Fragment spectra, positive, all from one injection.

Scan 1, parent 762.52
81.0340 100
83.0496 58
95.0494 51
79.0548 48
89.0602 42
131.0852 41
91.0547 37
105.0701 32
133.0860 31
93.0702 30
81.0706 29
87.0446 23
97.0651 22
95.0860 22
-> Small ions: 95.0494 C6H7O+, 83.0496 C5H7O+, 81.0340 C5H5O+. No confident formula. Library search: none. RT 5.1 min.

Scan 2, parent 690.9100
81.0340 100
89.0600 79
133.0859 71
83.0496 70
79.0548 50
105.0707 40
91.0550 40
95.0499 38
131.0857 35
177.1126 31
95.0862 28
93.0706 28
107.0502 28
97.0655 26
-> Small ions: 89.0600 C4H9O2+, 83.0496 C5H7O+, 81.0340 C5H5O+. Commonly read as 89.0600 (polyethylene glycol unit), though other structures fit. No confident formula. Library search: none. RT 5.1 min.

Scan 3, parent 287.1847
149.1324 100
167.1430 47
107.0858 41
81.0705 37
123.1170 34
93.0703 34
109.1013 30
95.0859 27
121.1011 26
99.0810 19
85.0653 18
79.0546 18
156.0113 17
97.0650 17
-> Small ions: 167.1430 C11H19O+, 149.1324 C11H17+, 107.0858 C8H11+. No confident formula. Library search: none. RT 5.1 min.

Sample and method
Organism or sample type: Homo sapiens
Mass spectrometer: Q Exactive
Run details: method: Q Exactive; material: feces
Title: AMG SeedGrant
Accession: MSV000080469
